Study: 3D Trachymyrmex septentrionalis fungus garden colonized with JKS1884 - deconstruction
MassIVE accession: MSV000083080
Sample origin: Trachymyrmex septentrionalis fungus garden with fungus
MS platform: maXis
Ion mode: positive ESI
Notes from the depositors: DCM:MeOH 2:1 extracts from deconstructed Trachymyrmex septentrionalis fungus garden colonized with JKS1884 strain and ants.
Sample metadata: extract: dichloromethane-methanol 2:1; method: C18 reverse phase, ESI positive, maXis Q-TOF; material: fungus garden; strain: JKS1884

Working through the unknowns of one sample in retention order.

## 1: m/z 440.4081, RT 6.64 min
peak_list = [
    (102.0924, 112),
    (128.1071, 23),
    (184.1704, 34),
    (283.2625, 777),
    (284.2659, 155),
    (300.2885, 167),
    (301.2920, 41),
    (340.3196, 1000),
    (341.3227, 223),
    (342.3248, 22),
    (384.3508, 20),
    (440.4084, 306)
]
The ion is C27H54NO3+. A better scan would help confirm this.

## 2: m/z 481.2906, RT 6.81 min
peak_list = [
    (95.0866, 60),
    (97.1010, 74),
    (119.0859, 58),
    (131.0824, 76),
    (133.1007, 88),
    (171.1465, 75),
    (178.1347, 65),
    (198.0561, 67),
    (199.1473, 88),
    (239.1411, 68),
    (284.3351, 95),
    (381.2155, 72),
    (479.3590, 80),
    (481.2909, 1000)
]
Ion formula probably C28H42NaO5+. Another ion of the same compound would help confirm this.

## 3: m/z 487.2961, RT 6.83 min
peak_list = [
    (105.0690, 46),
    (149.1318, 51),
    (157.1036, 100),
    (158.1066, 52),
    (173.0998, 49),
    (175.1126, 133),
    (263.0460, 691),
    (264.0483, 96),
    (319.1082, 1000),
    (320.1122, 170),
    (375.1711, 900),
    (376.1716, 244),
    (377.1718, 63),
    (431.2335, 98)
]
[M+H]+ of C29H43O4P; best candidate, uncertain: CC(C)(C)c1cc2c(c(C(C)(C)C)c1)OP(=O)(O)Oc1c(cc(C(C)(C)C)cc1C(C)(C)C)C2.
Peaks:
- m/z 149.1318 C11H17+
- m/z 175.1126 C12H15O+
- m/z 263.0460 C13H12O4P+
- m/z 319.1082 C17H20O4P+
- m/z 375.1711 C21H28O4P+
- m/z 431.2335 C25H36O4P+ (loss of C4H8)
Structure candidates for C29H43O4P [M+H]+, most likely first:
- CC(C)(C)c1cc2c(c(C(C)(C)C)c1)OP(=O)(O)Oc1c(cc(C(C)(C)C)cc1C(C)(C)C)C2 (55%)
- not listed (45%)

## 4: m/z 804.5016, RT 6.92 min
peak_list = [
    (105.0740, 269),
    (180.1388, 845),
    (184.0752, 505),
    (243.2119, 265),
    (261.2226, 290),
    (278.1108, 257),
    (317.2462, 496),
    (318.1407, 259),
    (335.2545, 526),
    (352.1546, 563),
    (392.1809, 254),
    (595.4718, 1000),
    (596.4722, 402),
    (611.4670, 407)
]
Unknown.

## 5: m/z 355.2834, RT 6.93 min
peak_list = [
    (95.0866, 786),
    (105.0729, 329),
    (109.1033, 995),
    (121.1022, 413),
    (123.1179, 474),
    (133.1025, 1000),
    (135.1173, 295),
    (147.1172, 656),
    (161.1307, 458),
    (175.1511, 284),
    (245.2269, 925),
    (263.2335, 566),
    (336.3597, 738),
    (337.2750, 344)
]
The ion is C21H39O4+. A better scan would help confirm this.

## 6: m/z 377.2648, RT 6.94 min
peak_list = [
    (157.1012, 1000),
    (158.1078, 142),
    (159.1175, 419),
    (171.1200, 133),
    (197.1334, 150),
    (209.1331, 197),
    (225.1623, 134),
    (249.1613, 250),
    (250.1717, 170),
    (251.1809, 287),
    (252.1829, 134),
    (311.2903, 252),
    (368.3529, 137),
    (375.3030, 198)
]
The ion is C21H38NaO4+. Another ion of the same compound would help confirm this.

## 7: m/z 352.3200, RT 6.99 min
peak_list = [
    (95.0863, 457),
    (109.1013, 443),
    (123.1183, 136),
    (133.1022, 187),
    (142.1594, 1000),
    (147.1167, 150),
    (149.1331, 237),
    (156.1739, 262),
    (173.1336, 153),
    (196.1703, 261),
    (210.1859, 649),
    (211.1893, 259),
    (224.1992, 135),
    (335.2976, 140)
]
Ion formula probably C22H42NO2+. A better scan would help confirm this.
Peaks:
- m/z 95.0863 C7H11+
- m/z 109.1013 C8H13+
- m/z 133.1022 C10H13+
- m/z 142.1594 C9H20N+
- m/z 147.1167 C11H15+
- m/z 149.1331 C11H17+
- m/z 173.1336 C13H17+
- m/z 196.1703 C12H22NO+
- m/z 210.1859 C13H24NO+

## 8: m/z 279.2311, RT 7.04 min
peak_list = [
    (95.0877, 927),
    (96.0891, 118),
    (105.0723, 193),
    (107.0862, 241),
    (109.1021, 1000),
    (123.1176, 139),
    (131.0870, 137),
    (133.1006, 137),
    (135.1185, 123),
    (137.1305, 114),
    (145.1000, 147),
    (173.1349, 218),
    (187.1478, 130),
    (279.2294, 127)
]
The ion is C18H31O2+. A better scan would help confirm this.

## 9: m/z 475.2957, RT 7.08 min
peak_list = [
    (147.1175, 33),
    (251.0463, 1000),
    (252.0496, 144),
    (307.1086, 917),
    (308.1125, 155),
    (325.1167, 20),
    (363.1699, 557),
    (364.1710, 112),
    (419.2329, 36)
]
Ion C28H44O4P+, likely [M+H]+ of C28H43O4P; structure open.
Peaks:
- m/z 251.0463 C12H12O4P+
- m/z 307.1086 C16H20O4P+
Structure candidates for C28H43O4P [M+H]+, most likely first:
- bis(2,4-ditert-butylphenyl) hydrogen phosphate, CC(C)(C)c1ccc(OP(=O)(O)Oc2ccc(C(C)(C)C)cc2C(C)(C)C)c(C(C)(C)C)c1 (30%)
- bis(2,6-ditert-butylphenyl) hydrogen phosphate, CC(C)(C)c1cccc(C(C)(C)C)c1OP(=O)(O)Oc1c(C(C)(C)C)cccc1C(C)(C)C (7%)
- CC(C)(C)CC(C)(C)c1ccc(OP(=O)(O)Oc2ccc(C(C)(C)CC(C)(C)C)cc2)cc1 (4%)
- bis(3,5-ditert-butylphenyl) hydrogen phosphate, CC(C)(C)c1cc(OP(=O)(O)Oc2cc(C(C)(C)C)cc(C(C)(C)C)c2)cc(C(C)(C)C)c1 (3%)
- not listed (56%)

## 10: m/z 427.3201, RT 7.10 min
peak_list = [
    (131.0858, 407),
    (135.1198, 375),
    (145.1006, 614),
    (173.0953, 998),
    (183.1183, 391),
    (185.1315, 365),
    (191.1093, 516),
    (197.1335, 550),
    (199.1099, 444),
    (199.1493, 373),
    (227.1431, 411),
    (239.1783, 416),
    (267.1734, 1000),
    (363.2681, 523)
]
The ion is C28H43O3+. A better scan would help confirm this.

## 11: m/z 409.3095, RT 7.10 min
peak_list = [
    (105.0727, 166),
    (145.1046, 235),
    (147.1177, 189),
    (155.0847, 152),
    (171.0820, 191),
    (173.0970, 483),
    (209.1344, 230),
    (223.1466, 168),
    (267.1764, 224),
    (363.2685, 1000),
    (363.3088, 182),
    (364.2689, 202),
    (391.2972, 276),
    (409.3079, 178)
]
[M+H]+ of C28H40O2; best candidate, uncertain: 25-hydroxyergosta-4,6,8(14),22-tetraen-3-one, CC(C=CC(C)C(C)(C)O)C1CCC2=C3C=CC4=CC(=O)CCC4(C)C3CCC21C. A better scan would help confirm this.
Peaks:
- m/z 147.1177 C11H15+
- m/z 173.0970 C12H13O+
- m/z 267.1764 C19H23O+
- m/z 363.2685 C26H35O+ (loss of C2H6O)
- m/z 409.3079 C28H41O2+ (precursor)
Structure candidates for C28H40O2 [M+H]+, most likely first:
- 25-hydroxyergosta-4,6,8(14),22-tetraen-3-one, CC(C=CC(C)C(C)(C)O)C1CCC2=C3C=CC4=CC(=O)CCC4(C)C3CCC21C (52%)
- not listed (48%)

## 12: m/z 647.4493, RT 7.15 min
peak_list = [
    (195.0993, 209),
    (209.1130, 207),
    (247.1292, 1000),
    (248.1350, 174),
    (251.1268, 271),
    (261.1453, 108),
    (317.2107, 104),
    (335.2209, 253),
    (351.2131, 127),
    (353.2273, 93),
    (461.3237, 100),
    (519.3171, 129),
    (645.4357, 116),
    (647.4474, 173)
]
Ion formula probably C36H64NaO8+. The call may need more than this one scan.

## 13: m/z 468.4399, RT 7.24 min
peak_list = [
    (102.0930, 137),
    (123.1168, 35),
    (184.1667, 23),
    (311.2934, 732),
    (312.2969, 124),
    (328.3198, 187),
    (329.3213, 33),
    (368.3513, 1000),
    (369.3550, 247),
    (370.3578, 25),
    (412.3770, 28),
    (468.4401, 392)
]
[M+H]+ of C29H57NO3; a weak lead is CCCCCCCCCCCCCCCCCC(=O)OCCN1C(C)(C)CC(O)CC1(C)C or something close to it. Likely class: Fatty Acyls.
Peaks:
- m/z 311.2934 C20H39O2+
- m/z 328.3198 C20H42NO2+
- m/z 368.3513 C23H46NO2+
- m/z 468.4401 C29H58NO3+ (precursor)
Structure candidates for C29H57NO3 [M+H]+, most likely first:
- CCCCCCCCCCCCCCCCCC(=O)OCCN1C(C)(C)CC(O)CC1(C)C (63%)
- not listed (37%)

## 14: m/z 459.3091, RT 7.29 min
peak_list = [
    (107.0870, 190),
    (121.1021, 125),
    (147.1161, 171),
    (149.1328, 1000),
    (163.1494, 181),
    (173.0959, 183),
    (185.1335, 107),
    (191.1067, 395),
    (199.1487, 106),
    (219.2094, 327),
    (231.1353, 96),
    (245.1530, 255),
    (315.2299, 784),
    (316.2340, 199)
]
Ion C28H43O5+, likely [M+H]+ of C28H42O5; structure open.
Peaks:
- m/z 121.1021 C9H13+
- m/z 149.1328 C11H17+
- m/z 163.1494 C12H19+
- m/z 173.0959 C12H13O+
- m/z 185.1335 C14H17+
- m/z 191.1067 C12H15O2+
- m/z 199.1487 C15H19+
- m/z 245.1530 C16H21O2+
Structure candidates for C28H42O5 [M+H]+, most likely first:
- Chaxine B, CC(C)C(C)C=CC(C)C1CCC2C(=CC(=O)OC3(C)CCC(O)CC3=O)C(=O)CCC21C (19%)
- not listed (81%)

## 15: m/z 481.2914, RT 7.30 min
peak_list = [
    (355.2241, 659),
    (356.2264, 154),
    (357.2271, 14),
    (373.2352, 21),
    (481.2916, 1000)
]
Ion C28H42NaO5+, likely [M+Na]+ of C28H42O5; structure open.
Peaks:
- m/z 355.2241 C21H32NaO3+
- m/z 481.2916 C28H42NaO5+ (precursor)
Structure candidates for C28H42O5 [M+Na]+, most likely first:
- Chaxine B, CC(C)C(C)C=CC(C)C1CCC2C(=CC(=O)OC3(C)CCC(O)CC3=O)C(=O)CCC21C (30%)
- CC(C)C(C)C=CC(C)C1CCC2C(=CC(=O)OC3CCC(C)(O)C(=O)C3)C(=O)CCC21C (3%)
- not listed (67%)

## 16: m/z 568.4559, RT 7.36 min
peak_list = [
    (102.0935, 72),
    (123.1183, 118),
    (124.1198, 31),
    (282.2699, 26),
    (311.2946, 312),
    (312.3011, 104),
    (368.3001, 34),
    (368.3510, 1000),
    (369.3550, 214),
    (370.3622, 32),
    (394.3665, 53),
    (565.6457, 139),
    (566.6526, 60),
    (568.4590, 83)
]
Ion C33H62NO6+, likely [M+H]+ of C33H61NO6; structure open.
Peaks:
- m/z 311.2946 C20H39O2+
- m/z 368.3510 C23H46NO2+
- m/z 394.3665 C25H48NO2+
- m/z 568.4590 C33H62NO6+ (precursor)
Structure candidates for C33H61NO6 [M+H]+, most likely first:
- CCCCCCCCCCCCCCCCCC(=O)OCCN1C(C)(C)CC(OC(=O)CCC(=O)O)CC1(C)C (in silico) (22%)
- not listed (78%)

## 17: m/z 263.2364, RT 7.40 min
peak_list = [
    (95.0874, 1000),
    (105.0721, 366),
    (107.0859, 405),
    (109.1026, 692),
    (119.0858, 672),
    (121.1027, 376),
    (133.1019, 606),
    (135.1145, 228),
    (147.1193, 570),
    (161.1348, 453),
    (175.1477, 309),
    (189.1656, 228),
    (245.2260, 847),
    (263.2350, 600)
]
Mass differences fit H2O to 245.2260. By mass alone: 133.1019 C10H13+, 119.0858 C9H11+, 107.0859 C8H11+.

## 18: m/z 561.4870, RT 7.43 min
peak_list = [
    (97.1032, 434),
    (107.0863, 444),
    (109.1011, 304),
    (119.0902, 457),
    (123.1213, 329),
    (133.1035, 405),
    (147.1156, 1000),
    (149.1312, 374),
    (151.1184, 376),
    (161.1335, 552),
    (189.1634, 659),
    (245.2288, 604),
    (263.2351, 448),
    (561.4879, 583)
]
The ion is C36H65O4+.

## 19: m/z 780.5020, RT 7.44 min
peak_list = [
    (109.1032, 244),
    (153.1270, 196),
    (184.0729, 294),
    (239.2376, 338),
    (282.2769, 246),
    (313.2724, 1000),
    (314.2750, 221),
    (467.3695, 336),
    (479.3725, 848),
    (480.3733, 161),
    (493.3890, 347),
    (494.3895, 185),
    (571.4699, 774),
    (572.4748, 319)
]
Not annotated.

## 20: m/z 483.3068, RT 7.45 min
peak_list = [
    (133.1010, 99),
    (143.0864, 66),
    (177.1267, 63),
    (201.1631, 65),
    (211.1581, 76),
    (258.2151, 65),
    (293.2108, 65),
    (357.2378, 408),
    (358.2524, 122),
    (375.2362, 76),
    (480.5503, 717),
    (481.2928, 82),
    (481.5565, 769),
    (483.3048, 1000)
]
By mass alone: 143.0864 C11H11+, 133.1010 C10H13+.

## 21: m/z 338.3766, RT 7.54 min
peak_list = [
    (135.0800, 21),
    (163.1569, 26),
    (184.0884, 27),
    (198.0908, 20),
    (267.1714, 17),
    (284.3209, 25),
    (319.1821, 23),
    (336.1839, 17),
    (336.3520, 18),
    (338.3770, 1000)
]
Ion formula probably C23H48N+. A better scan would help confirm this.

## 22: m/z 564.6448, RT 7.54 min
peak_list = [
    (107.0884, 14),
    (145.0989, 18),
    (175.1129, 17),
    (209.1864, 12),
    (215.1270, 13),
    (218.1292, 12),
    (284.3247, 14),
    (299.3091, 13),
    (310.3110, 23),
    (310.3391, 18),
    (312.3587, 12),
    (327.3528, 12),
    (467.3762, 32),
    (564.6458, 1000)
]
Ion formula probably C39H82N+. A better scan would help confirm this.

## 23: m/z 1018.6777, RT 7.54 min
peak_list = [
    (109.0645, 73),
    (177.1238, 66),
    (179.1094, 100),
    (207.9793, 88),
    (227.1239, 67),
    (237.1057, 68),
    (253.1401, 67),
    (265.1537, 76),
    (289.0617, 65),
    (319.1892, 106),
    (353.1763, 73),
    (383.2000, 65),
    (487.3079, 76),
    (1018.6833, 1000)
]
Ion formula probably C53H92N7O12+.
Peaks:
- m/z 109.0645 C7H9O+
- m/z 177.1238 C7H17N2O3+
- m/z 227.1239 C7H19N2O6+
- m/z 1018.6833 C53H92N7O12+ (precursor)

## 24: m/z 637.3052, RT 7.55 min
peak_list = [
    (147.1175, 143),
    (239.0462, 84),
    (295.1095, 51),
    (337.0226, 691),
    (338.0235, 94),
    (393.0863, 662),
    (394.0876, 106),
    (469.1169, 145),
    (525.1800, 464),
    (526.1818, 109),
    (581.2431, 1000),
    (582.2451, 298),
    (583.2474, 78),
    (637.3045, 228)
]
Ion formula probably C33H51O8P2+.
Peaks:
- m/z 147.1175 C11H15+
- m/z 295.1095 C15H20O4P+
- m/z 393.0863 C15H23O8P2+
- m/z 469.1169 C21H27O8P2+
- m/z 525.1800 C25H35O8P2+
- m/z 581.2431 C29H43O8P2+ (loss of C4H8)
- m/z 637.3045 C33H51O8P2+ (precursor)
Structure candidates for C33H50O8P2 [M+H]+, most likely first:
- CC(C)(C)c1ccc(OP2(=O)OCC3(CO2)COP(=O)(Oc2ccc(C(C)(C)C)cc2C(C)(C)C)OC3)c(C(C)(C)C)c1 (47%)
- not listed (53%)

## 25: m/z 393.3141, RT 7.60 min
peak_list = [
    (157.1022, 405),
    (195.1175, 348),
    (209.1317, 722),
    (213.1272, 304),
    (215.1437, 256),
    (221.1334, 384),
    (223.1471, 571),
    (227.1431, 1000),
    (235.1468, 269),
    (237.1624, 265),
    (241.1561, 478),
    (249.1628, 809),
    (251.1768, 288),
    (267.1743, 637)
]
Ion formula probably C28H41O+.
Peaks:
- m/z 157.1022 C12H13+
- m/z 195.1175 C15H15+
- m/z 209.1317 C16H17+
- m/z 213.1272 C15H17O+
- m/z 215.1437 C15H19O+
- m/z 221.1334 C17H17+
- m/z 227.1431 C16H19O+
- m/z 267.1743 C19H23O+

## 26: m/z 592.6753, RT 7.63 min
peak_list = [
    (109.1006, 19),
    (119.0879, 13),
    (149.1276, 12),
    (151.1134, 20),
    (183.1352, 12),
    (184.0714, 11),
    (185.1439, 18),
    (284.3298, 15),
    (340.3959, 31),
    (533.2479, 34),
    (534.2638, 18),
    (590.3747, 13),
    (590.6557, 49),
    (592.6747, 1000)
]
Ion formula probably C41H86N+. A better scan would help confirm this.

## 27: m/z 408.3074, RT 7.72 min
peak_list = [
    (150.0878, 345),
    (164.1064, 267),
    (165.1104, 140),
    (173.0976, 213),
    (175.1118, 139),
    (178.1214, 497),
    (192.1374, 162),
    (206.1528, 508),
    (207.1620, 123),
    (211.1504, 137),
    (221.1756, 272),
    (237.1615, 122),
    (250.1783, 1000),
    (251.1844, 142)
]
Ion formula probably C22H43NNaO4+. A better scan would help confirm this.
Peaks:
- m/z 164.1064 C10H14NO+
- m/z 175.1118 C12H15O+
- m/z 178.1214 C9H17NNaO+
- m/z 206.1528 C11H21NNaO+
- m/z 207.1620 C13H21NO+•
- m/z 221.1756 C11H25O4+
- m/z 250.1783 C13H25NNaO2+

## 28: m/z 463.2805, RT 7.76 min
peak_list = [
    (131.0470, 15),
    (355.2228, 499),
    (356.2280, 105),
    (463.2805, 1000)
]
Ion formula probably C28H40NaO4+. A better scan would help confirm this.

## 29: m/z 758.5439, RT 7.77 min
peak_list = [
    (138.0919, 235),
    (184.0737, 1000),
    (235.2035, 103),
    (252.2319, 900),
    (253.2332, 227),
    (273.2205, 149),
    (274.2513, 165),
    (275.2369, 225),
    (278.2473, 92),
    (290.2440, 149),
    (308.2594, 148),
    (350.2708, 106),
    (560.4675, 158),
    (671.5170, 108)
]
By mass alone: 138.0919 C8H12NO+.
